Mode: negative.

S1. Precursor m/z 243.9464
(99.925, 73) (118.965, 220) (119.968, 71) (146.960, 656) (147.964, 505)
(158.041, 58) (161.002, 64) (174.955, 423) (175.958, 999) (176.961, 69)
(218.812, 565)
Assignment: Reads as inorganic or metal-containing ion. RT = 11.4 min CE 40.

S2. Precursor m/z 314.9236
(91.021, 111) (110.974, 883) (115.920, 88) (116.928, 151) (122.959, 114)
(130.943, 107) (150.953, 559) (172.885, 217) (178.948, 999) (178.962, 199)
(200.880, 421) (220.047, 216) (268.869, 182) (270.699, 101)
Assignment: Reads as inorganic or metal-containing ion. The spectrum may be mixed. RT = 11.4 min CE 40.

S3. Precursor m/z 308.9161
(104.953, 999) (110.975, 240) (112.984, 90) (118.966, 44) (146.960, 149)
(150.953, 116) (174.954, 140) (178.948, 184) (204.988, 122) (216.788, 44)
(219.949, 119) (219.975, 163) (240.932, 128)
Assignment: Reads as inorganic or metal-containing ion. RT = 11.4 min CE 40.

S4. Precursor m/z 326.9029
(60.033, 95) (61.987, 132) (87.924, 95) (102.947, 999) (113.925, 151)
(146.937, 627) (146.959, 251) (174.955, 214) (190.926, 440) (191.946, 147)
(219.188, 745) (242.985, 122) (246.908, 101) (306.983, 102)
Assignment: Reads as inorganic or metal-containing ion. RT = 11.4 min CE 40.

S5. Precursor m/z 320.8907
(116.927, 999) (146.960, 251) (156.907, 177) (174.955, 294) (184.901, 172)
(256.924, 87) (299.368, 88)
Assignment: Reads as inorganic or metal-containing ion. RT = 11.4 min CE 40.

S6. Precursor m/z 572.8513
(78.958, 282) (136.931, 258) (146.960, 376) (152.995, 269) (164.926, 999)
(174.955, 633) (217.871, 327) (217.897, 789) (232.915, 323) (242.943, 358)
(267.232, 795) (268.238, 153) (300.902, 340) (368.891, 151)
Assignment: Reads as inorganic or metal-containing ion. RT = 11.4 min CE 40.

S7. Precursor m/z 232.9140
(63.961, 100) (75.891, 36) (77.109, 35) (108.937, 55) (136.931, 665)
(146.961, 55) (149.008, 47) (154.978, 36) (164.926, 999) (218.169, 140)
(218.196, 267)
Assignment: Reads as inorganic or metal-containing ion. RT = 11.4 min CE 40.

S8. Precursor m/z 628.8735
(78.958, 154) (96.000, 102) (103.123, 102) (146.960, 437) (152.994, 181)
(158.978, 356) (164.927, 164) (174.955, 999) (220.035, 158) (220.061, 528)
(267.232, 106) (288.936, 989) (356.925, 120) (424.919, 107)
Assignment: Reads as inorganic or metal-containing ion. RT = 11.4 min CE 40.

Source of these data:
Source: Edwardsiella tarda
Mass spectrometer: Agilent 6470A
Preparation in this study: Cells grown in M9 with or without Arg for 5 h, quenched in cold methanol, extracted with methanol, dried, redissolved in 80% methanol; Vanquish UHPLC with C18 column, Orbitrap MS, Compound Discoverer.
Time: 5 h
Strain: ATCC 15947
Material: Bacterial cells
Treatment: exogenous L-arginine
Medium: M9 minimal medium
Project: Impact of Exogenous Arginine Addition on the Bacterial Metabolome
